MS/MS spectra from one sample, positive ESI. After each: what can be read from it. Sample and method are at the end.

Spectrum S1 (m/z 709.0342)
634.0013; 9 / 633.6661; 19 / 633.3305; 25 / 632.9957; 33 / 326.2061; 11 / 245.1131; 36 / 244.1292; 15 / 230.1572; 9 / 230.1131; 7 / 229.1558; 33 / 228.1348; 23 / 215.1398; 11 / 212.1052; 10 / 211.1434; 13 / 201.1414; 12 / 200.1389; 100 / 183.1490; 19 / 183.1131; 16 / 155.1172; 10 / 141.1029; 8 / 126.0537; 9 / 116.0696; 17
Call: Small ions: 116.0696 C5H10NO2+. No formula scored well. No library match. Eluted at 410 s.

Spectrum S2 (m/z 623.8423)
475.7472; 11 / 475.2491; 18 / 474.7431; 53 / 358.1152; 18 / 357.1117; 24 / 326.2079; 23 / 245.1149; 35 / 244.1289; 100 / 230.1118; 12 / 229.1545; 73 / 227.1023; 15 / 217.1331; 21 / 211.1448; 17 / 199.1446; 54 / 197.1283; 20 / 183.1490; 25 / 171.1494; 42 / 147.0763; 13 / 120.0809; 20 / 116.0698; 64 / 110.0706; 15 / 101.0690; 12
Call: Small ions: 116.0698 C5H10NO2+, 101.0690 C4H9N2O+. No formula scored well. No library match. Eluted at 390 s.

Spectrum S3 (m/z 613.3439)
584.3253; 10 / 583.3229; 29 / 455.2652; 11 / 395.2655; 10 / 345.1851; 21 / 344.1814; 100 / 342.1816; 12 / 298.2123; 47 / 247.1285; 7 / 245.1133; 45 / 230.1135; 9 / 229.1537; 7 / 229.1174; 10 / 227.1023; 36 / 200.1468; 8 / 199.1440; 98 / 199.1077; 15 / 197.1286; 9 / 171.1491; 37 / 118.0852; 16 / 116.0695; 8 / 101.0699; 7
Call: Small ions: 118.0852 C5H12NO2+, 116.0695 C5H10NO2+, 101.0699 C4H9N2O+. No formula scored well. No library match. Eluted at 387 s.

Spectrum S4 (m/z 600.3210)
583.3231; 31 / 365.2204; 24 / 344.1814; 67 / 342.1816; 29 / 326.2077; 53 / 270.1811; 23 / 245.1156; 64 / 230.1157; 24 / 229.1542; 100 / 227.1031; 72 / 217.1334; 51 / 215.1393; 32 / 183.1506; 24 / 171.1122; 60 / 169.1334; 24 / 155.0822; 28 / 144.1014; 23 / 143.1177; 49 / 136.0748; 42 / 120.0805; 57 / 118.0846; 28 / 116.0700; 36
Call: Small ions: 118.0846 C5H12NO2+, 116.0700 C5H10NO2+. No formula scored well. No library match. Eluted at 379 s.

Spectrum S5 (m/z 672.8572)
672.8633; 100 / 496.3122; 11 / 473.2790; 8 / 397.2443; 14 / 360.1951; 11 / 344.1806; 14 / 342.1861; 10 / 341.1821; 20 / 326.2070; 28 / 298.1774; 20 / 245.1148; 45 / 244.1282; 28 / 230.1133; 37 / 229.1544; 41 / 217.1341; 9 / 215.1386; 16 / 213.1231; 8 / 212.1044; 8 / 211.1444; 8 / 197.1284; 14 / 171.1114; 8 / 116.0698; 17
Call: Small ions: 116.0698 C5H10NO2+. No formula scored well. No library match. Eluted at 382 s.

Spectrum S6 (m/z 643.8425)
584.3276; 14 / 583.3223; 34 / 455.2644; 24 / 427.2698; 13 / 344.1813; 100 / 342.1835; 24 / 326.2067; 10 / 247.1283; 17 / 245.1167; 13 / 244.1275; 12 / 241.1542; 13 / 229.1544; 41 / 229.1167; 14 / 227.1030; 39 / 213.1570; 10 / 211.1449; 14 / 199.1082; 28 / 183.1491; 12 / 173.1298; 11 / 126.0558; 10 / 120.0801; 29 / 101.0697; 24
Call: Small ions: 126.0558 C6H8NO2+, 101.0697 C4H9N2O+. No formula scored well. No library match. Eluted at 410 s.

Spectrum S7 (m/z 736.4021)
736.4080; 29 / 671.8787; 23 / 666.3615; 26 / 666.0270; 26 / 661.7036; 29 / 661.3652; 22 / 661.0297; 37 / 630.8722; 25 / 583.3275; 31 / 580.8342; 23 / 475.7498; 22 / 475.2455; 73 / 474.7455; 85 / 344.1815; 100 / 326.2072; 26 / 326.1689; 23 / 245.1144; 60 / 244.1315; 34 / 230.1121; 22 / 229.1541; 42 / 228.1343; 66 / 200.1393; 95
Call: Losses from the precursor: C2H5NO2 to 661.3652. No formula scored well. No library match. Eluted at 424 s.

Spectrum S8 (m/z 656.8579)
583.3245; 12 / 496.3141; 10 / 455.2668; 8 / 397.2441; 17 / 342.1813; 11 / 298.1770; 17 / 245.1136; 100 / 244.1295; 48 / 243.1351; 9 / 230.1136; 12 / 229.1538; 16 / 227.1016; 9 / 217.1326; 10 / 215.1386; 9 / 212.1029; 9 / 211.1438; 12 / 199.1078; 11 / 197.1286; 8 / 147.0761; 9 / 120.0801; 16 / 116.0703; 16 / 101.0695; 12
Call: Small ions: 116.0703 C5H10NO2+, 101.0695 C4H9N2O+. No formula scored well. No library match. Eluted at 378 s.

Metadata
Organism: Photorhabdus or Xenorhabdus
Instrument: impact
Preparation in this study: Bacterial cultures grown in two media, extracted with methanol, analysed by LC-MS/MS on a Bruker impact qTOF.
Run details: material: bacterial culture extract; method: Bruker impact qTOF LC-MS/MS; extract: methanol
Data set: PhotoXeno Thai screen
